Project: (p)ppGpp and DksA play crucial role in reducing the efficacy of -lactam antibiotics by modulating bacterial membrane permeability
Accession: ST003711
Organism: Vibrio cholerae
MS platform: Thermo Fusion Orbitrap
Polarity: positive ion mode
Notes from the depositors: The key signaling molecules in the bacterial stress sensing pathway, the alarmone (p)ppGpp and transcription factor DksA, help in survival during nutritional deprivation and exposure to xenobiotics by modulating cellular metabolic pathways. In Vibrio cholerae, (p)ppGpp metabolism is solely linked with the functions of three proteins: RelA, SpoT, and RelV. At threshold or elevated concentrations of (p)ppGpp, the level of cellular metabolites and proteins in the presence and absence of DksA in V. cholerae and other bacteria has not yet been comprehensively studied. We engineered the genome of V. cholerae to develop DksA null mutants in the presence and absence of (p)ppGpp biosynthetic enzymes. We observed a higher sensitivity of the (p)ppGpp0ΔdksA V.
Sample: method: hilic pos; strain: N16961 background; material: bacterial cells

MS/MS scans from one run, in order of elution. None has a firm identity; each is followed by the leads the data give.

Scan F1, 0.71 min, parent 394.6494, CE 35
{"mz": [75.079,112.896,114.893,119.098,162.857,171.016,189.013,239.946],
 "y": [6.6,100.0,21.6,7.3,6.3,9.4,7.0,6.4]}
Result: Likely inorganic or metal-containing ion.

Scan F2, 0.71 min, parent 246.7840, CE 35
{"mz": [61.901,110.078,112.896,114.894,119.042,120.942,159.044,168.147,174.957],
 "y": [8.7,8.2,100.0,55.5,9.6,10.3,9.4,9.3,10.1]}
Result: Likely inorganic or metal-containing ion.

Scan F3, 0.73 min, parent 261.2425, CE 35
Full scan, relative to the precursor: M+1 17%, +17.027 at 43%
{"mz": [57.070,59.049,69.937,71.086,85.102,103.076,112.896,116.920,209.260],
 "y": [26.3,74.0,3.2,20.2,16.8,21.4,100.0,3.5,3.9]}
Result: Ion C15H33O3+, likely [M+H]+ of C15H32O3; structure open. Likely class: Organooxygen compounds.
Fragment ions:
  m/z 57.070 C4H9+
  m/z 59.049 C3H7O+
  m/z 71.086 C5H11+
  m/z 85.102 C6H13+
  m/z 103.076 C5H11O2+
Structure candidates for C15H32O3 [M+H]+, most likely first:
  1-[2-(2-methoxyethoxy)ethoxy]decane, CCCCCCCCCCOCCOCCOC 0.45
  none of these 0.55

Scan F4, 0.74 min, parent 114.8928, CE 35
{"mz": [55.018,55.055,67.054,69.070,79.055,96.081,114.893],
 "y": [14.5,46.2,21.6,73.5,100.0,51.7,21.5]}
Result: Not annotated.

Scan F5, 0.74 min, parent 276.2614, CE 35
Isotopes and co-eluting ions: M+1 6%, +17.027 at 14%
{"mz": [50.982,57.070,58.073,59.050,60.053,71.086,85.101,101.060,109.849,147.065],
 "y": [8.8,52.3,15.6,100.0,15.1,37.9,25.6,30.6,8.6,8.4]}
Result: Ion C16H35O3+, likely [M+H]+ of C16H34O3; structure open. The selected precursor is its M+1 isotope peak.

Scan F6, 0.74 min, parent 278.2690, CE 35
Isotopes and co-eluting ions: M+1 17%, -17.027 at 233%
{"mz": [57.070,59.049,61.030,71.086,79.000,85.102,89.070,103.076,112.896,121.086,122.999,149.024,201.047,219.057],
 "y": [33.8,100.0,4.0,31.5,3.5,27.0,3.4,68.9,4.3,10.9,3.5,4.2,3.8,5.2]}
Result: [M+NH4]+ of C15H32O3; a weak lead is 1-[2-(2-methoxyethoxy)ethoxy]decane, CCCCCCCCCCOCCOCCOC or something close to it. Likely class: Organooxygen compounds.
Fragment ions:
  m/z 57.070 C4H9+
  m/z 59.049 C3H7O+
  m/z 71.086 C5H11+
  m/z 85.102 C6H13+
  m/z 103.076 C5H11O2+
  m/z 121.086 C5H13O3+
Structure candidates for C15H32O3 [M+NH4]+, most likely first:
  1-[2-(2-methoxyethoxy)ethoxy]decane, CCCCCCCCCCOCCOCCOC 0.52
  2-(1-decoxypropan-2-yloxy)ethanol, CCCCCCCCCCOCC(C)OCCO 0.04
  none of these 0.44

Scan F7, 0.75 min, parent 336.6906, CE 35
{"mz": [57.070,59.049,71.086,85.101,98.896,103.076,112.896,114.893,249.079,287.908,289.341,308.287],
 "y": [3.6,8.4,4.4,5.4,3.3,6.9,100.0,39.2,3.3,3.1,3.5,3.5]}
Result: Likely inorganic or metal-containing ion.

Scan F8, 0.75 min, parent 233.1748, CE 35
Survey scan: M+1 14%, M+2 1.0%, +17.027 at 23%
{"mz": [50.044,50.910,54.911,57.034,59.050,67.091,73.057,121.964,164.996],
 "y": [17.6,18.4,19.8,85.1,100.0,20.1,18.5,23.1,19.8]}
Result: Ion formula probably C12H25O4+.
Fragment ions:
  m/z 57.034 C3H5O+
  m/z 59.050 C3H7O+
Structure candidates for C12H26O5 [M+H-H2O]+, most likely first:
  Tetrapropylene glycol, CC(O)COC(C)COC(C)COC(C)CO 0.20
  none of these 0.80

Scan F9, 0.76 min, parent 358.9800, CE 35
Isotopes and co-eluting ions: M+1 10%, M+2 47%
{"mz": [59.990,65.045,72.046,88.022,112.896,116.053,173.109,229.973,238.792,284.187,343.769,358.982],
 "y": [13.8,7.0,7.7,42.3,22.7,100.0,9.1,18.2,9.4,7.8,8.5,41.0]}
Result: Reads as aluminium adduct ion (AlC15H8O7S+).

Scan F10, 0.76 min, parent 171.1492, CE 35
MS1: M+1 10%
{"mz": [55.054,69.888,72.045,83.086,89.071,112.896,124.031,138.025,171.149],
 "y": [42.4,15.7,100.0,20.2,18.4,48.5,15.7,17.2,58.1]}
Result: [M+H]+ of C9H18N2O; best candidate, uncertain: 3-Cyclohexyl-1,1-dimethylurea, CN(C)C(=O)NC1CCCCC1.
Fragment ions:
  m/z 55.054 C4H7+
  m/z 72.045 C3H6NO+ (C6H13N lost)
  m/z 83.086 C6H11+ (C3H8N2O lost)
  m/z 89.071 C3H9N2O+ (C6H10 lost)
  m/z 171.149 C9H19N2O+ (precursor)
Structure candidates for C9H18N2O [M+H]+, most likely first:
  3-Cyclohexyl-1,1-dimethylurea, CN(C)C(=O)NC1CCCCC1 0.58
  N,N,4,4,6-pentamethyl-5,6-dihydro-1,3-oxazin-2-amine, CC1CC(C)(C)N=C(N(C)C)O1 0.05
  none of these 0.37

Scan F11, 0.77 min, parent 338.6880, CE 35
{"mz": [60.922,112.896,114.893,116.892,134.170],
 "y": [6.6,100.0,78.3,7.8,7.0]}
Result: Likely inorganic or metal-containing ion. A better scan would help confirm this.

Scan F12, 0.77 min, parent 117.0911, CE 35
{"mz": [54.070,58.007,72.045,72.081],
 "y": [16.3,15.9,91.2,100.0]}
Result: The ion is C6H13O2+. Possibly formed in the source. Much of the strong signal is not assigned to this ion. The spectrum may be mixed.

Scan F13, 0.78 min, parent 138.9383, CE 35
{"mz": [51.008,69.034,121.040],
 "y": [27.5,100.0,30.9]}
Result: Ion formula probably C4HClNaS+. A better scan would help confirm this. Much of the strong signal is not assigned to this ion. The spectrum may be mixed.

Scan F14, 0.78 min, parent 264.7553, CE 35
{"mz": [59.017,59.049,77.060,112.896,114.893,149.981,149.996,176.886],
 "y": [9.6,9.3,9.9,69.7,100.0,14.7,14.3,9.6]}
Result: No confident match or formula.

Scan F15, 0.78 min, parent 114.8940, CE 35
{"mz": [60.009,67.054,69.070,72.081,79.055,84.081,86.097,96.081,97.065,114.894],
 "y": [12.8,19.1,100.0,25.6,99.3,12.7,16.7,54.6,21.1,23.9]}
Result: Not annotated.

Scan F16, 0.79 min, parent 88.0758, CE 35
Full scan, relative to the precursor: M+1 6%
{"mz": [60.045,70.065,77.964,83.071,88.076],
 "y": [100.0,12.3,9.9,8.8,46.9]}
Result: Ion C4H10NO+, likely [M+H]+ of C4H9NO; structure open.
Fragment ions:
  m/z 60.045 C2H6NO+ (C2H4 lost)
  m/z 70.065 C4H8N+ (H2O lost)
  m/z 88.076 C4H10NO+ (precursor)
Structure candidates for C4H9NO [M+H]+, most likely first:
  N-ethylacetamide, CCNC(C)=O 0.30
  Butyramide, CCCC(N)=O 0.14
  none of these 0.56

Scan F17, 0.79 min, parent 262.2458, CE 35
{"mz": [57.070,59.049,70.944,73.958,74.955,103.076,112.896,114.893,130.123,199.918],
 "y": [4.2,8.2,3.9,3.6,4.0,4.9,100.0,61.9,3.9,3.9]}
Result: The ion is C15H33O3+. The selected precursor is its M+1 isotope peak. The spectrum may be mixed.

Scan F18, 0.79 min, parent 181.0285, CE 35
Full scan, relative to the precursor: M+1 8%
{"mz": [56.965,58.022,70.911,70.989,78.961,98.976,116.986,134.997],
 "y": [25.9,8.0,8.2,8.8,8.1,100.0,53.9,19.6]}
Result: Likely inorganic or metal-containing ion.

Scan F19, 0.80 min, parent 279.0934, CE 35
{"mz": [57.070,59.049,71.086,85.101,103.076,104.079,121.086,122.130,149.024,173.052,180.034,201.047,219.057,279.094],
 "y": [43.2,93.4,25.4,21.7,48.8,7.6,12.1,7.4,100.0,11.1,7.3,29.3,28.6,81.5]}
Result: Ion formula probably C18H16OP+. The spectrum may be mixed.

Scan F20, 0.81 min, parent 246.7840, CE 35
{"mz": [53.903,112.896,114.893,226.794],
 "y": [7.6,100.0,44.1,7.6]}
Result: Likely inorganic or metal-containing ion.

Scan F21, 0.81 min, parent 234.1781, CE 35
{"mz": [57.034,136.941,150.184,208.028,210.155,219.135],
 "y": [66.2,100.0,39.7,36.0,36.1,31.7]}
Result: The ion is C12H25O4+. The selected precursor is its M+1 isotope peak. The spectrum may be mixed.

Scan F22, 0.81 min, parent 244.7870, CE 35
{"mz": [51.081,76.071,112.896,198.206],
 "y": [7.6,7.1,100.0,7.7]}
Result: Likely inorganic or metal-containing ion. A better scan would help confirm this.

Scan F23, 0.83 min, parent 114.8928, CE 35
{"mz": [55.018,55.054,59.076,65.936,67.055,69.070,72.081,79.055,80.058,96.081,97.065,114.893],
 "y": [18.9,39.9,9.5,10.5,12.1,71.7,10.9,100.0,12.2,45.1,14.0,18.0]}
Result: No confident match or formula.

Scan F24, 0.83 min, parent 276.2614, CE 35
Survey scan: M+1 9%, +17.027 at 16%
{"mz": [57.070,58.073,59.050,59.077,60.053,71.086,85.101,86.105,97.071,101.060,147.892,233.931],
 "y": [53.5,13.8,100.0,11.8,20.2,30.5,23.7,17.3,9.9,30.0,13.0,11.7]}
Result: Ion C16H35O3+, likely [M+H]+ of C16H34O3; structure open. The selected precursor is its M+1 isotope peak.

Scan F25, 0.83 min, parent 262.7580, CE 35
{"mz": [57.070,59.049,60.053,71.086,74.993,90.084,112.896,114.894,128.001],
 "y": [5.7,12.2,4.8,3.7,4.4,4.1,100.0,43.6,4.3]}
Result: No confident match or formula.

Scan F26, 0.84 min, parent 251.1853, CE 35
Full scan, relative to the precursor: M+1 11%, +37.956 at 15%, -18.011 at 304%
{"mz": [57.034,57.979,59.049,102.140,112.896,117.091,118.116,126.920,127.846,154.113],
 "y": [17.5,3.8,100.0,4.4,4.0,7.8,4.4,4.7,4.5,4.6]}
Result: [M+H]+ of C12H26O5; a weak lead is Tetrapropylene glycol, CC(O)COC(C)COC(C)COC(C)CO or something close to it. Likely class: Organooxygen compounds.
Fragment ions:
  m/z 57.034 C3H5O+
  m/z 59.049 C3H7O+
  m/z 117.091 C6H13O2+
Structure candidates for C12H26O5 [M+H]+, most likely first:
  Tetrapropylene glycol, CC(O)COC(C)COC(C)COC(C)CO 0.32
  CC(O)COCC(C)OC(C)COCC(C)O 0.07
  1-[2-[2-(2-hydroxypropoxy)propoxy]propoxy]propan-2-ol, CC(O)COCC(C)OCC(C)OCC(C)O 0.06
  3-[3-[3-(3-hydroxypropoxy)propoxy]propoxy]propan-1-ol, OCCCOCCCOCCCOCCCO 0.04
  none of these 0.51

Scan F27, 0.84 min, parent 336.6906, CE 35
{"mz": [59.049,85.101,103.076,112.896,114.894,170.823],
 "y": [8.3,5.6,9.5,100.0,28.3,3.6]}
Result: Likely inorganic or metal-containing ion.

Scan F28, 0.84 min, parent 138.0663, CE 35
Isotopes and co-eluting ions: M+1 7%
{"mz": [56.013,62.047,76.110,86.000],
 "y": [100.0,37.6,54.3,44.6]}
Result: The ion is C6H8N3O+.

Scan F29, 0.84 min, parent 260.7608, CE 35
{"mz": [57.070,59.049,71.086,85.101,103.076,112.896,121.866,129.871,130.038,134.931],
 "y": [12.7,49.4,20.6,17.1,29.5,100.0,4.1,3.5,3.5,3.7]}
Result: No annotation. The spectrum may be mixed.
